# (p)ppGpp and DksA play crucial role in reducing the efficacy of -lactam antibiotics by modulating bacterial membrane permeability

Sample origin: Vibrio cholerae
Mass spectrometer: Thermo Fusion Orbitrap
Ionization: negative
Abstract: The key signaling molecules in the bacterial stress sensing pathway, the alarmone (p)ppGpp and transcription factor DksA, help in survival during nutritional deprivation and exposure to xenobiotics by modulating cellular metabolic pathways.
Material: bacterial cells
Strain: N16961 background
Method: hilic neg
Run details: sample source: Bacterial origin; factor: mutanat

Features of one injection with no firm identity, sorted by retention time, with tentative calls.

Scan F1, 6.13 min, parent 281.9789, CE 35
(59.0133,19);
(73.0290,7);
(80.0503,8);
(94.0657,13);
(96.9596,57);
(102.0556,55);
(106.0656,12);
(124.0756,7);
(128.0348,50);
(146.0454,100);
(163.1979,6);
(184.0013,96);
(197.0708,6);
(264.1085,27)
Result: Losses from the precursor: H3PO4 to 184.0013. No formula scored well. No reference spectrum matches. The spectrum may be mixed.

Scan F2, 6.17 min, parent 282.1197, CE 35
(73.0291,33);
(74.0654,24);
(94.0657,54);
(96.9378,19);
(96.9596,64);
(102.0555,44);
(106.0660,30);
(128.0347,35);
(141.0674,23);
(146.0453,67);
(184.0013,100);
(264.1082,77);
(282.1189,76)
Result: Losses from the precursor: H2O to 264.1082, C6H12O6 to 102.0555. No formula scored well. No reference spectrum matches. The spectrum may be mixed.

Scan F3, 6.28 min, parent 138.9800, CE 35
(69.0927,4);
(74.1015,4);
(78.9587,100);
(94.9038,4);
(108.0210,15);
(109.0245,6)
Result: Ion formula probably C2H4O5P-. (p = 0.69).
Peak formulas, by exact mass: 78.9587 = O3P- (C2H4O2 lost)

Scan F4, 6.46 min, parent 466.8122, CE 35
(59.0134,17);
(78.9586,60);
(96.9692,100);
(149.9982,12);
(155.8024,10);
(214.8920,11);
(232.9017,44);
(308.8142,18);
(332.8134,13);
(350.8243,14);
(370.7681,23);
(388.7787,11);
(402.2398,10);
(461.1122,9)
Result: Reads as inorganic or metal-containing ion. (p = 0.80)

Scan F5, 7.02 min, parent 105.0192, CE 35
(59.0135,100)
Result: Ion formula probably C3H5O4-. A better scan would help confirm this. (p = 0.88).
Peak formulas, by exact mass: 59.0135 = C2H3O2- (CH2O2 lost)

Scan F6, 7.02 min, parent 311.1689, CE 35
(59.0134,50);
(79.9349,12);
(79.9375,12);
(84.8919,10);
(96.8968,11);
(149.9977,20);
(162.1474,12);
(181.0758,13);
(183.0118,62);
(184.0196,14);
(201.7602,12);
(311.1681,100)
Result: Ion formula probably C17H27O3S-. This spectrum alone may not be enough to confirm it. (p = 0.81) The spectrum may be mixed.
Peak formulas, by exact mass: 311.1681 = C17H27O3S- (precursor); 184.0196 = C8H8O3S-•; 183.0118 = C8H7O3S-; 59.0134 = C2H3O2-
Candidates for C17H28O3S [M-H]-, with the chance of each: 0.08 4-undecan-2-ylbenzenesulfonic acid, CCCCCCCCCC(C)c1ccc(S(=O)(=O)O)cc1; 0.07 4-undecan-3-ylbenzenesulfonic acid, CCCCCCCCC(CC)c1ccc(S(=O)(=O)O)cc1; 0.04 C11-LAS, CCCCCCC(CCCC)c1ccc(S(=O)(=O)O)cc1; 0.03 4-undecan-6-ylbenzenesulfonic acid, CCCCCC(CCCCC)c1ccc(S(=O)(=O)O)cc1; 0.78 something else

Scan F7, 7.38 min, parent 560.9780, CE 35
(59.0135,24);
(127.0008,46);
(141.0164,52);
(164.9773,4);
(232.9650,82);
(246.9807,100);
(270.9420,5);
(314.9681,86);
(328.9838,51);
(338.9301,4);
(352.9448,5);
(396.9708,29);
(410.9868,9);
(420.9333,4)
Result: Reads as inorganic or metal-containing ion. (p = 0.80)

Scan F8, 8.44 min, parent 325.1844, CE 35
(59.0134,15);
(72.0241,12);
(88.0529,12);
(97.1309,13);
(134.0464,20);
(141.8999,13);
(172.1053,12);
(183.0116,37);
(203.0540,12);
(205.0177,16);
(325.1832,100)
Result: Ion formula probably C18H29O3S-. This spectrum alone may not be enough to confirm it.

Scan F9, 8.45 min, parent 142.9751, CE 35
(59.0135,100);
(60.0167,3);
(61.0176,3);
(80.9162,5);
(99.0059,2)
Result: Ion formula probably C2H4ClO5-. Another ion of the same compound would help confirm this. (p = 0.76) The spectrum may be mixed.

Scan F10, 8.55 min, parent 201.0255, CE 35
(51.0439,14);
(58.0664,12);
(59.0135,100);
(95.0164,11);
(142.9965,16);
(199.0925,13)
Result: No formula scored well. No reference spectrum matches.

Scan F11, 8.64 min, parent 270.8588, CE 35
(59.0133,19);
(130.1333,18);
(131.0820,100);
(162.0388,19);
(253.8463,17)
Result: No formula scored well. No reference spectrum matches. The spectrum may be mixed.

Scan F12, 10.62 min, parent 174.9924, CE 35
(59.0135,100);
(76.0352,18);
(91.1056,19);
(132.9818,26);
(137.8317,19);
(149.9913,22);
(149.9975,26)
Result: Losses from the precursor: C2H2O to 132.9818. No formula scored well. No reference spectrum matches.

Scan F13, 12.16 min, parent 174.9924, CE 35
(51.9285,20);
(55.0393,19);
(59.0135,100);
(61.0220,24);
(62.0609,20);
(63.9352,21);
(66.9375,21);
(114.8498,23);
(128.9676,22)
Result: No formula scored well. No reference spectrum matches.

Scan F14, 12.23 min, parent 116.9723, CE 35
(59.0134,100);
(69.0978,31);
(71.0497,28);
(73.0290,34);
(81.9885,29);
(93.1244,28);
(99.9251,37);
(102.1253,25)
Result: No formula scored well. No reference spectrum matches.

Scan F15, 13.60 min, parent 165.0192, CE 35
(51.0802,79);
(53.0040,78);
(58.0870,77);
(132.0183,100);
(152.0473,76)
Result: Ion formula probably C8H5O4-. Some main peaks are unassigned, so the spectrum may be mixed.

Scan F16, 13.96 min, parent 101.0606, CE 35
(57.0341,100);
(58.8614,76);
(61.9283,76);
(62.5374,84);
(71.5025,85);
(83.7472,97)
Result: Composition C5H9O2-; not identified further. A better scan would help confirm this. Some main peaks are unassigned, so the spectrum may be mixed. The spectrum may be mixed.

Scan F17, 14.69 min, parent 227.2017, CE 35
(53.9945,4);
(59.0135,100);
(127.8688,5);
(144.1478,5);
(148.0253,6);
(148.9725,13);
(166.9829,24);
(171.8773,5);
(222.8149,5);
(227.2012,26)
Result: Ion C14H27O2-, likely [M-H]- of C14H28O2; structure open. A better scan would help confirm this. (p = 0.78) The spectrum may be mixed.
Peak formulas, by exact mass: 227.2012 = C14H27O2- (precursor); 59.0135 = C2H3O2-
Candidates for C14H28O2 [M-H]-, with the chance of each: 0.22 Dodecyl acetate, CCCCCCCCCCCCOC(C)=O; 0.78 something else

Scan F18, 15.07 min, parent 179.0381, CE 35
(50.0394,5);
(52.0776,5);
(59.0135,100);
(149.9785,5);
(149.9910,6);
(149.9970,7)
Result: Candidate ion formulas, none certain: C6H11O4S- (score 0.19, explains 46%). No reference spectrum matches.

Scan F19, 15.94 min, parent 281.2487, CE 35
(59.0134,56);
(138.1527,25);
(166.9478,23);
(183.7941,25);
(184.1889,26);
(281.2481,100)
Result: Ion formula probably C18H33O2-.

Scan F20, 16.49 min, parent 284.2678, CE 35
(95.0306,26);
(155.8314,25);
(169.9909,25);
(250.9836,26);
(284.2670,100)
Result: Ion formula probably C18H35O2-. The selected precursor is its M+1 isotope peak.

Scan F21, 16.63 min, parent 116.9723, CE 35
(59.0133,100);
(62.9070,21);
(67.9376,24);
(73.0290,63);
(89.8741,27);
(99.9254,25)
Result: No formula scored well. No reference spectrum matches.

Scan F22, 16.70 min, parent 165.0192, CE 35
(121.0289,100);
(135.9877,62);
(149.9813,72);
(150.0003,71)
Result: Ion C8H5O4-, likely [M-H]- of C8H6O4; structure open. Some main peaks are unassigned, so the spectrum may be mixed.

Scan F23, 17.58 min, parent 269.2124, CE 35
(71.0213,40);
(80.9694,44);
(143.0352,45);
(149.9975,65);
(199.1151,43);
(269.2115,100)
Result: Ion formula probably C16H29O3-. Some main peaks are unassigned, so the spectrum may be mixed.

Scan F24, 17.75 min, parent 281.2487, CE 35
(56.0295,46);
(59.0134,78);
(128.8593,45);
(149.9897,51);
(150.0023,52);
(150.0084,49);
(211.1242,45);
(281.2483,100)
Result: Ion formula probably C18H33O2-. Some main peaks are unassigned, so the spectrum may be mixed.

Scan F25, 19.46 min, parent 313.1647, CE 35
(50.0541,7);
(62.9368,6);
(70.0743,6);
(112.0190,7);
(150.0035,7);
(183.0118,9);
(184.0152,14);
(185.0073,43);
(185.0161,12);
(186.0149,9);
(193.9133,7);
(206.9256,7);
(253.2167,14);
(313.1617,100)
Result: Ion formula probably C17H27O3S-. The selected precursor is its M+2 isotope peak.

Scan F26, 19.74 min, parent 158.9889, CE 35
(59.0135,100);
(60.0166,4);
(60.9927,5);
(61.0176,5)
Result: Candidate ion formulas, none certain: C3H8ClO3S- (score 0.14, explains 55%). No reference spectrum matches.

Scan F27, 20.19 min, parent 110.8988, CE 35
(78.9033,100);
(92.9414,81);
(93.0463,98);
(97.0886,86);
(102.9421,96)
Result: Reads as inorganic or metal-containing ion. (p = 0.65)

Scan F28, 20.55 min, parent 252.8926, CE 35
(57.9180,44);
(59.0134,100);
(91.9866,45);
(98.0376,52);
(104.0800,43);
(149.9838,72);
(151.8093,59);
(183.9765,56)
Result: Reads as inorganic or metal-containing ion. (p = 0.65) The spectrum may be mixed.

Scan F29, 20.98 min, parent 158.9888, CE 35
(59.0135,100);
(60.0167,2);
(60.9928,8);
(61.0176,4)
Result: Candidate ion formulas, none certain: C3H8ClO3S- (score 0.09, explains 59%). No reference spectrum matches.
